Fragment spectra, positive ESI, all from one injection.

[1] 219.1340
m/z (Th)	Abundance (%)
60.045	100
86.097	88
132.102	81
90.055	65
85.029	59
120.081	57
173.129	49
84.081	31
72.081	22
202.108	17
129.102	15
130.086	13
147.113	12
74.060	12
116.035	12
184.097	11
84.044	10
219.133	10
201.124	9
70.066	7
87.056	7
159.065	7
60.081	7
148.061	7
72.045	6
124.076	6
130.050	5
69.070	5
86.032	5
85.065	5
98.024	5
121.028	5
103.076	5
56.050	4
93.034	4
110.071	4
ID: [M+H]+ of C9H18N2O4; a weak lead is Serylleucine, CC(C)CC(NC(=O)C(N)CO)C(=O)O or something close to it. Class: Carboxylic acids and derivatives. (p = 0.62). Elutes at 0.4 min.
Structure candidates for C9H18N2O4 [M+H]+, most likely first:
- Serylleucine, CC(C)CC(NC(=O)C(N)CO)C(=O)O, p=0.19
- Ser-Ile, CCC(C)C(NC(=O)C(N)CO)C(=O)O, p=0.19
- something else, p=0.62
Peak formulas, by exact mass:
- 56.050 = C3H6N+ loss of C6H13NO4
- 60.045 = C2H6NO+ loss of C7H13NO3
- 60.081 = C3H10N+ loss of C6H9NO4
- 69.070 = C5H9+ loss of C4H10N2O4
- 70.066 = C4H8N+ loss of C5H11NO4
- 72.045 = C3H6NO+ loss of C6H13NO3
- 72.081 = C4H10N+ loss of C5H9NO4
- 74.060 = C3H8NO+ loss of C6H11NO3
- 84.044 = C4H6NO+ loss of C5H13NO3
- 84.081 = C5H10N+ loss of C4H9NO4
- 85.029 = C4H5O2+ loss of C5H14N2O2
- 85.065 = C5H9O+ loss of C4H10N2O3
- 86.097 = C5H12N+ loss of C4H7NO4
- 87.056 = C3H7N2O+ loss of C6H12O3
- 90.055 = C3H8NO2+ loss of C6H11NO2
- 93.034 = C6H5O+ loss of C3H14N2O3
- 98.024 = C4H4NO2+ loss of C5H15NO2
- 103.076 = C5H11O2+ loss of C4H8N2O2
- 116.035 = C4H6NO3+ loss of C5H13NO
- 120.081 = C8H10N+ loss of CH9NO4
- 124.076 = C7H10NO+ loss of C2H9NO3
- 129.102 = C6H13N2O+ loss of C3H6O3
- 130.050 = C5H8NO3+ loss of C4H11NO
- 130.086 = C6H12NO2+ loss of C3H7NO2
- 132.102 = C6H14NO2+ loss of C3H5NO2
- 147.113 = C6H15N2O2+ loss of C3H4O2
- 148.061 = C5H10NO4+ loss of C4H9N
- 159.065 = C7H11O4+ loss of C2H8N2
- 173.129 = C8H17N2O2+ loss of CH2O2
- 184.097 = C9H14NO3+ loss of H2O + NH3
- 201.124 = C9H17N2O3+ loss of H2O
- 202.108 = C9H16NO4+ loss of NH3
- 219.133 = C9H19N2O4+ precursor

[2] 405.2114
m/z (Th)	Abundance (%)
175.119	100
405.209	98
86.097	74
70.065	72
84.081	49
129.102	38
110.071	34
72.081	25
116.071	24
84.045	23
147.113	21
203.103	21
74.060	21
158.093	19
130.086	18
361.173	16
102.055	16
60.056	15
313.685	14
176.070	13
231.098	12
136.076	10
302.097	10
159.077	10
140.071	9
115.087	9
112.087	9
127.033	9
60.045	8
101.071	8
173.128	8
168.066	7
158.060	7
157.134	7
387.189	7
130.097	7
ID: Ion C15H29N6O7+, likely [M+H]+ of C15H28N6O7; structure open. Class: Polypeptides. (p = 0.89). Elutes at 0.4 min.
Structure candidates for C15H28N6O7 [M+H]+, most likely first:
- Thr-Glu-Arg, CC(O)C(N)C(=O)NC(CCC(=O)O)C(=O)NC(CCCN=C(N)N)C(=O)O, p=0.50
- something else, p=0.50
Peak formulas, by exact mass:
- 60.045 = C2H6NO+
- 70.065 = C4H8N+
- 72.081 = C4H10N+
- 74.060 = C3H8NO+
- 84.045 = C4H6NO+
- 84.081 = C5H10N+
- 86.097 = C5H12N+
- 101.071 = C4H9N2O+
- 102.055 = C4H8NO2+
- 110.071 = C5H8N3+
- 112.087 = C5H10N3+
- 115.087 = C5H11N2O+
- 116.071 = C5H10NO2+
- 129.102 = C6H13N2O+
- 130.086 = C6H12NO2+
- 130.097 = C5H12N3O+
- 136.076 = C8H10NO+
- 140.071 = C7H10NO2+
- 147.113 = C6H15N2O2+
- 157.134 = C8H17N2O+
- 158.060 = C10H8NO+
- 158.093 = C6H12N3O2+
- 159.077 = C6H11N2O3+
- 168.066 = C8H10NO3+
- 173.128 = C8H17N2O2+
- 175.119 = C6H15N4O2+
- 176.070 = C10H10NO2+
- 203.103 = C8H15N2O4+
- 231.098 = C9H15N2O5+ loss of C6H14N4O2
- 361.173 = C14H25N4O7+ loss of CH4N2
- 405.209 = C15H29N6O7+ precursor

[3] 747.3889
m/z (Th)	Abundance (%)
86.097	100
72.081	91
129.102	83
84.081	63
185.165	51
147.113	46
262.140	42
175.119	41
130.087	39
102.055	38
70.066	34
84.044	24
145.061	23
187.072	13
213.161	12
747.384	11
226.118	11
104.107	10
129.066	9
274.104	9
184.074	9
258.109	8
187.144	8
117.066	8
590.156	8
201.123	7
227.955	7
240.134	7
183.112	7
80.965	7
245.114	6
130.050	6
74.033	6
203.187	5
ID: [M+H]+ of C31H54N8O13; a weak lead is CC(C)CC(NC(=O)C(N)C(C)C)C(=O)NC(CO)C(=O)NCC(=O)NC(CCC(=O)O)C(=O)NC(CC(=O)O)C(=O)NC(CCCCN)C(=O)O or something close to it. (p = 0.52). Elutes at 0.3 min.
Structure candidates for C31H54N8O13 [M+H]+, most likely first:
- CC(C)CC(NC(=O)C(N)C(C)C)C(=O)NC(CO)C(=O)NCC(=O)NC(CCC(=O)O)C(=O)NC(CC(=O)O)C(=O)NC(CCCCN)C(=O)O, p=0.33
- something else, p=0.67
Peak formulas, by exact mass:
- 70.066 = C4H8N+
- 72.081 = C4H10N+
- 84.044 = C4H6NO+
- 84.081 = C5H10N+
- 86.097 = C5H12N+
- 102.055 = C4H8NO2+
- 104.107 = C5H14NO+
- 117.066 = C4H9N2O2+
- 129.066 = C5H9N2O2+
- 129.102 = C6H13N2O+
- 130.050 = C5H8NO3+
- 130.087 = C6H12NO2+
- 145.061 = C5H9N2O3+
- 147.113 = C6H15N2O2+
- 175.119 = C6H15N4O2+
- 185.165 = C10H21N2O+
- 187.144 = C9H19N2O2+
- 201.123 = C9H17N2O3+
- 203.187 = C9H23N4O+
- 226.118 = C10H16N3O3+
- 240.134 = C11H18N3O3+
- 245.114 = C10H17N2O5+
- 258.109 = C10H16N3O5+
- 262.140 = C10H20N3O5+
- 747.384 = C31H55N8O13+ precursor

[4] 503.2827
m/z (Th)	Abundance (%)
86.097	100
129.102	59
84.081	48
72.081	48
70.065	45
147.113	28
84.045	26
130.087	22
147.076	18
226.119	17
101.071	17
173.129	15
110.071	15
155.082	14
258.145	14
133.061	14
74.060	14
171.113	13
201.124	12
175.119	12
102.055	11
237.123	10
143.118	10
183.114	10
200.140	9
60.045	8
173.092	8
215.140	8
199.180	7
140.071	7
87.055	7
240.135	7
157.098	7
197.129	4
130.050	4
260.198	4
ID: Best ion formula, uncertain: C21H39N6O8+. Another ion of the same compound would help confirm this. (p = 0.86). Elutes at 0.4 min.
Peak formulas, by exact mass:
- 60.045 = C2H6NO+
- 70.065 = C4H8N+
- 72.081 = C4H10N+
- 74.060 = C3H8NO+
- 84.045 = C4H6NO+
- 84.081 = C5H10N+
- 86.097 = C5H12N+
- 87.055 = C3H7N2O+
- 101.071 = C4H9N2O+
- 102.055 = C4H8NO2+
- 110.071 = C5H8N3+
- 129.102 = C6H13N2O+
- 130.050 = C5H8NO3+
- 130.087 = C6H12NO2+
- 133.061 = C4H9N2O3+
- 140.071 = C7H10NO2+
- 143.118 = C7H15N2O+
- 147.076 = C5H11N2O3+
- 147.113 = C6H15N2O2+
- 155.082 = C7H11N2O2+
- 157.098 = C7H13N2O2+
- 171.113 = C8H15N2O2+
- 173.092 = C7H13N2O3+
- 173.129 = C8H17N2O2+
- 175.119 = C6H15N4O2+
- 183.114 = C9H15N2O2+
- 197.129 = C10H17N2O2+
- 199.180 = C11H23N2O+
- 200.140 = C9H18N3O2+
- 201.124 = C9H17N2O3+
- 215.140 = C10H19N2O3+
- 226.119 = C10H16N3O3+
- 237.123 = C12H17N2O3+
- 240.135 = C11H18N3O3+
- 258.145 = C11H20N3O4+
- 260.198 = C12H26N3O3+

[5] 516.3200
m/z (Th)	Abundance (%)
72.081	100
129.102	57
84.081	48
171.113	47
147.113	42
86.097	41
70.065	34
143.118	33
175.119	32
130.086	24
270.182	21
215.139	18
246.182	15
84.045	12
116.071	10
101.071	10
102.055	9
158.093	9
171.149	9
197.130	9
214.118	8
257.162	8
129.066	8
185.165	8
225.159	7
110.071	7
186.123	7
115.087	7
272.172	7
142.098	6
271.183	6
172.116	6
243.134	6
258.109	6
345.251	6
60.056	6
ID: By mass alone: 171.149 C9H19N2O+, 171.113 C8H15N2O2+, 158.093 C6H12N3O2+, 147.113 C6H15N2O2+, 143.118 C7H15N2O+, 142.098 C6H12N3O+, 130.086 C6H12NO2+, 129.102 C6H13N2O+, 129.066 C5H9N2O2+, 116.071 C5H10NO2+, 115.087 C5H11N2O+, 110.071 C5H8N3+, 102.055 C4H8NO2+, 101.071 C4H9N2O+, 86.097 C5H12N+, 84.081 C5H10N+, 84.045 C4H6NO+, 72.081 C4H10N+, 70.065 C4H8N+. Often a marker: 86.097 (leucine or isoleucine immonium), 84.081 (lysine or pipecolate immonium), 70.065 (proline immonium); isomers are possible. Elutes at 0.3 min.

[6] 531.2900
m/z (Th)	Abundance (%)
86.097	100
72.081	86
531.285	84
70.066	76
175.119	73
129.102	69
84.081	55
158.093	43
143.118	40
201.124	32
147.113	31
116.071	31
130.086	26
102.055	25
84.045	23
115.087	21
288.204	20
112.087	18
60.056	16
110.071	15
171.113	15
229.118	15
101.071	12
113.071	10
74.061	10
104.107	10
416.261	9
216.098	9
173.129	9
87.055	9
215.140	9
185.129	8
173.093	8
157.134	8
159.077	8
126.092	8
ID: By mass alone: 173.129 C8H17N2O2+, 173.093 C7H13N2O3+, 159.077 C6H11N2O3+, 158.093 C6H12N3O2+, 157.134 C8H17N2O+, 147.113 C6H15N2O2+, 143.118 C7H15N2O+, 130.086 C6H12NO2+, 129.102 C6H13N2O+, 126.092 C7H12NO+, 116.071 C5H10NO2+, 115.087 C5H11N2O+, 113.071 C5H9N2O+, 112.087 C5H10N3+, 110.071 C5H8N3+, 104.107 C5H14NO+, 102.055 C4H8NO2+, 101.071 C4H9N2O+, 87.055 C3H7N2O+, 86.097 C5H12N+, 84.081 C5H10N+, 84.045 C4H6NO+, 74.061 C3H8NO+, 72.081 C4H10N+, 70.066 C4H8N+. Often a marker: 110.071 (histidine immonium), 86.097 (leucine or isoleucine immonium), 84.081 (lysine or pipecolate immonium); isomers are possible. Elutes at 0.3 min.

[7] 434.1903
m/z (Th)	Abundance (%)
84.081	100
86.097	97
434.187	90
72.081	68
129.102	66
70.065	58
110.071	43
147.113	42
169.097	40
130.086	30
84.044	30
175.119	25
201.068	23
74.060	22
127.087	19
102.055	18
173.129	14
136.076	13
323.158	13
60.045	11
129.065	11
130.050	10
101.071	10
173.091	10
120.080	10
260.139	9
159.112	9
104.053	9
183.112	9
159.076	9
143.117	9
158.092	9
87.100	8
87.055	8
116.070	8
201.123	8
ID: By mass alone: 173.129 C8H17N2O2+, 169.097 C8H13N2O2+, 159.076 C6H11N2O3+, 147.113 C6H15N2O2+, 136.076 C8H10NO+, 130.086 C6H12NO2+, 130.050 C5H8NO3+, 129.102 C6H13N2O+, 127.087 C6H11N2O+, 120.080 C8H10N+, 116.070 C5H10NO2+, 110.071 C5H8N3+, 102.055 C4H8NO2+, 101.071 C4H9N2O+, 87.055 C3H7N2O+, 86.097 C5H12N+, 84.081 C5H10N+, 84.044 C4H6NO+, 74.060 C3H8NO+, 72.081 C4H10N+, 70.065 C4H8N+, 60.045 C2H6NO+. Often a marker: 110.071 (histidine immonium), 86.097 (leucine or isoleucine immonium), 84.081 (lysine or pipecolate immonium); isomers are possible. Elutes at 0.3 min.

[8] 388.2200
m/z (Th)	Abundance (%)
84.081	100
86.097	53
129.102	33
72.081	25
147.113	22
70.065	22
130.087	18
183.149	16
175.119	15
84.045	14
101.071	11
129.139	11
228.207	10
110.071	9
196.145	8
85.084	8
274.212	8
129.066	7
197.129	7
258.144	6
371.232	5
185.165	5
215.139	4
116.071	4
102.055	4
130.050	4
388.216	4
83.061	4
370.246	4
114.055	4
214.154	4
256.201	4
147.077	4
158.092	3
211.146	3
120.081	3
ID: [M+H]+ of C16H29N5O6; a weak lead is Leu-Gln-Gln, CC(C)CC(N)C(=O)NC(CCC(N)=O)C(=O)NC(CCC(N)=O)C(=O)O or something close to it. This scan alone may not settle the call. (p = 0.51). Elutes at 0.4 min.
Structure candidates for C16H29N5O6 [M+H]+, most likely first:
- Leu-Gln-Gln, CC(C)CC(N)C(=O)NC(CCC(N)=O)C(=O)NC(CCC(N)=O)C(=O)O, p=0.15
- something else, p=0.85
Peak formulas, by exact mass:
- 70.065 = C4H8N+
- 72.081 = C4H10N+
- 84.045 = C4H6NO+
- 84.081 = C5H10N+
- 86.097 = C5H12N+
- 101.071 = C4H9N2O+
- 102.055 = C4H8NO2+
- 110.071 = C5H8N3+
- 116.071 = C5H10NO2+
- 129.066 = C5H9N2O2+
- 129.102 = C6H13N2O+
- 129.139 = C7H17N2+
- 130.050 = C5H8NO3+
- 130.087 = C6H12NO2+
- 147.113 = C6H15N2O2+
- 175.119 = C6H15N4O2+
- 183.149 = C10H19N2O+
- 185.165 = C10H21N2O+
- 196.145 = C10H18N3O+ loss of C6H12N2O5
- 197.129 = C10H17N2O2+ loss of C6H13N3O4
- 215.139 = C10H19N2O3+ loss of C6H11N3O3
- 228.207 = C12H26N3O+ loss of C4H4N2O5
- 274.212 = C13H28N3O3+ loss of C3H2N2O3
- 388.216 = C16H30N5O6+ precursor

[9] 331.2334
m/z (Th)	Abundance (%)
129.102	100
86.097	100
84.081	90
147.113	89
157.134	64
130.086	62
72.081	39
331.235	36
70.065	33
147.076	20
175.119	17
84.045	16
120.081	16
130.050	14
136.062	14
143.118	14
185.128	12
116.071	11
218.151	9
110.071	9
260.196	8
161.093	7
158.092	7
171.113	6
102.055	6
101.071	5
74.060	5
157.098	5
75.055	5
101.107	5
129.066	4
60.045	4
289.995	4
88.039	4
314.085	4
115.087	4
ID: [M+H]+ of C15H30N4O4; a weak lead is alanylisoleucyllysine, CCC(C)C(NC(=O)C(C)N)C(=O)NC(CCCCN)C(=O)O or something close to it. Class: Polypeptides. (p = 0.52). Elutes at 0.3 min.
Structure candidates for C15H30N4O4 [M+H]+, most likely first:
- alanylisoleucyllysine, CCC(C)C(NC(=O)C(C)N)C(=O)NC(CCCCN)C(=O)O, p=0.08
- alanylleucyllysine, CC(C)CC(NC(=O)C(C)N)C(=O)NC(CCCCN)C(=O)O, p=0.06
- something else, p=0.86
Peak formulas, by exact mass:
- 60.045 = C2H6NO+
- 70.065 = C4H8N+
- 72.081 = C4H10N+
- 74.060 = C3H8NO+
- 75.055 = C2H7N2O+
- 84.045 = C4H6NO+
- 84.081 = C5H10N+
- 86.097 = C5H12N+
- 101.071 = C4H9N2O+
- 101.107 = C5H13N2+
- 102.055 = C4H8NO2+
- 110.071 = C5H8N3+
- 116.071 = C5H10NO2+
- 120.081 = C8H10N+
- 129.066 = C5H9N2O2+
- 129.102 = C6H13N2O+
- 130.050 = C5H8NO3+
- 130.086 = C6H12NO2+
- 143.118 = C7H15N2O+ loss of C8H16N2O3
- 147.076 = C5H11N2O3+ loss of C10H20N2O
- 147.113 = C6H15N2O2+ loss of C9H16N2O2
- 157.098 = C7H13N2O2+ loss of C8H18N2O2
- 157.134 = C8H17N2O+ loss of C7H14N2O3
- 158.092 = C6H12N3O2+ loss of C9H19NO2
- 161.093 = C6H13N2O3+ loss of C9H18N2O
- 171.113 = C8H15N2O2+ loss of C7H16N2O2
- 175.119 = C6H15N4O2+ loss of C9H16O2
- 185.128 = C9H17N2O2+ loss of C6H14N2O2
- 218.151 = C9H20N3O3+ loss of C6H11NO
- 260.196 = C12H26N3O3+ loss of C3H5NO
- 331.235 = C15H31N4O4+ precursor

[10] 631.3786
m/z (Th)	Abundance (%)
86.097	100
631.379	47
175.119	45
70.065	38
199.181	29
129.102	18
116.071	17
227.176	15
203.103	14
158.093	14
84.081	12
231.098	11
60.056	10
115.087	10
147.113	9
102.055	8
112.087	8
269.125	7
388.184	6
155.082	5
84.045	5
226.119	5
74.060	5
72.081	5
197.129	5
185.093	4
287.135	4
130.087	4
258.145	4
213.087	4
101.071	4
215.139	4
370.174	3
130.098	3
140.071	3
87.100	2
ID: Ion C27H51N8O9+, likely [M+H]+ of C27H50N8O9; structure open. Class: Polypeptides. (p = 0.87). Elutes at 0.4 min.
Peak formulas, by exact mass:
- 70.065 = C4H8N+
- 72.081 = C4H10N+
- 74.060 = C3H8NO+
- 84.045 = C4H6NO+
- 84.081 = C5H10N+
- 86.097 = C5H12N+
- 102.055 = C4H8NO2+
- 112.087 = C5H10N3+
- 115.087 = C5H11N2O+
- 116.071 = C5H10NO2+
- 129.102 = C6H13N2O+
- 130.087 = C6H12NO2+
- 147.113 = C6H15N2O2+
- 155.082 = C7H11N2O2+
- 158.093 = C6H12N3O2+
- 175.119 = C6H15N4O2+
- 185.093 = C8H13N2O3+
- 197.129 = C10H17N2O2+
- 199.181 = C11H23N2O+
- 203.103 = C8H15N2O4+
- 213.087 = C9H13N2O4+
- 226.119 = C10H16N3O3+
- 227.176 = C12H23N2O2+
- 231.098 = C9H15N2O5+
- 258.145 = C11H20N3O4+
- 269.125 = C11H17N4O4+
- 631.379 = C27H51N8O9+ precursor

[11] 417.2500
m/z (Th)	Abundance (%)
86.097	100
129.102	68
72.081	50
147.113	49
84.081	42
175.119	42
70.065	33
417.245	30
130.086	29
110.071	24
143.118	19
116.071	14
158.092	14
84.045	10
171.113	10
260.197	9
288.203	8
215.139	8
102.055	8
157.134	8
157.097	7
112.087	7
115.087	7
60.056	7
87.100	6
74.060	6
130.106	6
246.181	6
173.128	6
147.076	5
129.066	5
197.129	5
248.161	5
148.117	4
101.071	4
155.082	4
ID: Tentative formulas, best first: C22H33N4O4+, score 0.89. Top candidate: [M+H]+ of C22H32N4O4. If C22H33N4O4+: fragments: 260.197 C12H26N3O3+, 248.161 C10H22N3O4+, 246.181 C11H24N3O3+, 215.139 C10H19N2O3+, 197.129 C10H17N2O2+, 175.119 C6H15N4O2+, 173.128 C8H17N2O2+, 171.113 C8H15N2O2+, 158.092 C6H12N3O2+, 157.134 C8H17N2O+, 157.097 C7H13N2O2+, 147.113 C6H15N2O2+, 147.076 C5H11N2O3+, 143.118 C7H15N2O+, 130.086 C6H12NO2+, 129.102 C6H13N2O+, 129.066 C5H9N2O2+, 116.071 C5H10NO2+, 115.087 C5H11N2O+, 112.087 C5H10N3+, 110.071 C5H8N3+, 102.055 C4H8NO2+, 101.071 C4H9N2O+, 86.097 C5H12N+, 84.081 C5H10N+, 84.045 C4H6NO+, 74.060 C3H8NO+, 72.081 C4H10N+, 70.065 C4H8N+. Elutes at 0.3 min.

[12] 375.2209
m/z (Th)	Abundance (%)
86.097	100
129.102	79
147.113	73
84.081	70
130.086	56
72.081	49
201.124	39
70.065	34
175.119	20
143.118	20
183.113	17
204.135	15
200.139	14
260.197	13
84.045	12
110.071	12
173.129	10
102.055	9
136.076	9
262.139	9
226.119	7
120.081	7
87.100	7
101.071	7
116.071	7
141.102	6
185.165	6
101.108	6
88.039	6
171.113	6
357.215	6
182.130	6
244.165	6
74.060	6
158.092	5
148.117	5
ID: By mass alone: 173.129 C8H17N2O2+, 171.113 C8H15N2O2+, 158.092 C6H12N3O2+, 147.113 C6H15N2O2+, 143.118 C7H15N2O+, 141.102 C7H13N2O+, 136.076 C8H10NO+, 130.086 C6H12NO2+, 129.102 C6H13N2O+, 120.081 C8H10N+, 116.071 C5H10NO2+, 110.071 C5H8N3+, 102.055 C4H8NO2+, 101.108 C5H13N2+, 101.071 C4H9N2O+, 88.039 C3H6NO2+, 86.097 C5H12N+, 84.081 C5H10N+, 84.045 C4H6NO+, 74.060 C3H8NO+, 72.081 C4H10N+, 70.065 C4H8N+. Often a marker: 86.097 (leucine or isoleucine immonium), 84.081 (lysine or pipecolate immonium), 70.065 (proline immonium); isomers are possible. Elutes at 0.3 min.

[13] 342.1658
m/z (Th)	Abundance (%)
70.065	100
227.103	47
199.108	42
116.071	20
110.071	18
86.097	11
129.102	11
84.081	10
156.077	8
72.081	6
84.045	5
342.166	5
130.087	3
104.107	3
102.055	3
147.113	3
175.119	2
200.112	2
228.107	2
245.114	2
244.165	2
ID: [M+H]+ of C15H23N3O6; probably Pro-Glu-Pro, O=C(O)CCC(NC(=O)C1CCCN1)C(=O)N1CCCC1C(=O)O or a near isomer. Class: Polypeptides. (p = 0.73). Elutes at 0.3 min.
Structure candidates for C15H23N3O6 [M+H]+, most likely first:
- Pro-Glu-Pro, O=C(O)CCC(NC(=O)C1CCCN1)C(=O)N1CCCC1C(=O)O, p=0.73
- something else, p=0.27
Peak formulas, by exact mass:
- 70.065 = C4H8N+
- 72.081 = C4H10N+
- 84.045 = C4H6NO+
- 84.081 = C5H10N+
- 86.097 = C5H12N+
- 110.071 = C5H8N3+
- 116.071 = C5H10NO2+
- 129.102 = C6H13N2O+
- 156.077 = C6H10N3O2+ loss of C9H14O4
- 199.108 = C9H15N2O3+ loss of C6H9NO3
- 227.103 = C10H15N2O4+ loss of C5H9NO2
- 342.166 = C15H24N3O6+ precursor

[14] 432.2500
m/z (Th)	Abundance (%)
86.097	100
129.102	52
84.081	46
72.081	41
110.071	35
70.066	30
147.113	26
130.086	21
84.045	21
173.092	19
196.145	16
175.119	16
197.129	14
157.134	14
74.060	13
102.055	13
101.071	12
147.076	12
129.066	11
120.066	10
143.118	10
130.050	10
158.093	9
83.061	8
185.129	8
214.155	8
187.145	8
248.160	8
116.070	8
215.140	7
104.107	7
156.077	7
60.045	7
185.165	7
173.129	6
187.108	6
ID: Tentative formulas, best first: C23H34N3O5+, score 0.26. By mass alone: 173.129 C8H17N2O2+, 173.092 C7H13N2O3+, 157.134 C8H17N2O+, 156.077 C6H10N3O2+, 147.113 C6H15N2O2+, 147.076 C5H11N2O3+, 143.118 C7H15N2O+, 130.086 C6H12NO2+, 130.050 C5H8NO3+, 129.102 C6H13N2O+, 129.066 C5H9N2O2+, 120.066 C4H10NO3+, 116.070 C5H10NO2+, 110.071 C5H8N3+, 104.107 C5H14NO+, 102.055 C4H8NO2+, 101.071 C4H9N2O+, 86.097 C5H12N+, 84.081 C5H10N+, 84.045 C4H6NO+, 83.061 C4H7N2+, 74.060 C3H8NO+, 72.081 C4H10N+, 70.066 C4H8N+, 60.045 C2H6NO+. Often a marker: 110.071 (histidine immonium), 86.097 (leucine or isoleucine immonium), 84.081 (lysine or pipecolate immonium); isomers are possible. Elutes at 0.4 min.

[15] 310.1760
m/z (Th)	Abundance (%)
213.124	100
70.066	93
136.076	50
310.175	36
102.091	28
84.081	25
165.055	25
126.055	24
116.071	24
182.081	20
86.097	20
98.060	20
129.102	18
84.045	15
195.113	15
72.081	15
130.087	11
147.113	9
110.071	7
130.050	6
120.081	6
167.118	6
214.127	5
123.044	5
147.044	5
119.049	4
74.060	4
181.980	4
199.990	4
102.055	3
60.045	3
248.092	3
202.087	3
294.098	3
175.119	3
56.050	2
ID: [M+H]+ of C15H23N3O4; probably Pro-Pro-Pro, O=C(O)C1CCCN1C(=O)C1CCCN1C(=O)C1CCCN1 or a near isomer. Class: Polypeptides. (p = 0.73). Elutes at 0.3 min.
Structure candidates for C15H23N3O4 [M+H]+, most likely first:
- Pro-Pro-Pro, O=C(O)C1CCCN1C(=O)C1CCCN1C(=O)C1CCCN1, p=0.73
- something else, p=0.27
Peak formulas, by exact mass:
- 70.066 = C4H8N+
- 72.081 = C4H10N+
- 84.045 = C4H6NO+
- 84.081 = C5H10N+
- 86.097 = C5H12N+
- 98.060 = C5H8NO+
- 102.091 = C5H12NO+
- 110.071 = C5H8N3+
- 116.071 = C5H10NO2+ loss of C10H14N2O2
- 119.049 = C8H7O+ loss of C7H17N3O3
- 120.081 = C8H10N+ loss of C7H14N2O4
- 123.044 = C7H7O2+ loss of C8H17N3O2
- 126.055 = C6H8NO2+ loss of C9H16N2O2
- 129.102 = C6H13N2O+ loss of C9H11NO3
- 130.050 = C5H8NO3+ loss of C10H16N2O
- 130.087 = C6H12NO2+ loss of C9H12N2O2
- 136.076 = C8H10NO+ loss of C7H14N2O3
- 147.044 = C9H7O2+ loss of C6H17N3O2
- 147.113 = C6H15N2O2+ loss of C9H9NO2
- 165.055 = C9H9O3+ loss of C6H15N3O
- 167.118 = C9H15N2O+ loss of C6H9NO3
- 182.081 = C9H12NO3+ loss of C6H12N2O
- 195.113 = C10H15N2O2+ loss of C5H9NO2
- 213.124 = C10H17N2O3+ loss of C5H7NO
- 310.175 = C15H24N3O4+ precursor

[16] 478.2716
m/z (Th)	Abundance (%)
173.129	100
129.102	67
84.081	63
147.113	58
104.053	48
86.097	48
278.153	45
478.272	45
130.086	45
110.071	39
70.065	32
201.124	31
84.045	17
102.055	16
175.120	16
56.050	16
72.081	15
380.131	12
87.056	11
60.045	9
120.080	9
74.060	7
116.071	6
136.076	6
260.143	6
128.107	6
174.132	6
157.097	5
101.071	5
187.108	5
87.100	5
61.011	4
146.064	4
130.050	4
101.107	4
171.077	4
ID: Ion C20H40N5O6S+, likely [M+H]+ of C20H39N5O6S; structure open. Class: Polypeptides. (p = 0.84). Elutes at 0.3 min.
Structure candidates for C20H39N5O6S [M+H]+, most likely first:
- CCC(C)C(NC(=O)C(N)CO)C(=O)NC(CCSC)C(=O)NC(CCCCN)C(=O)O (in silico), p=0.06
- CSCCC(NC(=O)C(CC(C)C)NC(=O)C(N)CO)C(=O)NC(CCCCN)C(=O)O (in silico), p=0.04
- something else, p=0.90
Peak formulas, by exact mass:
- 56.050 = C3H6N+
- 60.045 = C2H6NO+
- 61.011 = C2H5S+
- 70.065 = C4H8N+
- 72.081 = C4H10N+
- 74.060 = C3H8NO+
- 84.045 = C4H6NO+
- 84.081 = C5H10N+
- 86.097 = C5H12N+
- 87.056 = C3H7N2O+
- 101.071 = C4H9N2O+
- 101.107 = C5H13N2+
- 102.055 = C4H8NO2+
- 104.053 = C4H10NS+
- 110.071 = C5H8N3+
- 116.071 = C5H10NO2+
- 120.080 = C8H10N+
- 128.107 = C7H14NO+
- 129.102 = C6H13N2O+
- 130.050 = C5H8NO3+
- 130.086 = C6H12NO2+
- 136.076 = C8H10NO+
- 146.064 = C6H12NOS+
- 147.113 = C6H15N2O2+
- 157.097 = C7H13N2O2+
- 171.077 = C7H11N2O3+
- 173.129 = C8H17N2O2+
- 175.120 = C6H15N4O2+
- 187.108 = C8H15N2O3+
- 201.124 = C9H17N2O3+
- 278.153 = C11H24N3O3S+
- 478.272 = C20H40N5O6S+ precursor

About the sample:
Sample origin: Mus musculus
Acquired on: Q Exactive
Study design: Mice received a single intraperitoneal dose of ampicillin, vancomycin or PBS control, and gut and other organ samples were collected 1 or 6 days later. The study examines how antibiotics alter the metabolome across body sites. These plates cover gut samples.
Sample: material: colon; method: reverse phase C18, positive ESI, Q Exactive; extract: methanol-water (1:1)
Dataset: ABX 3D Mouse Plates 1-16
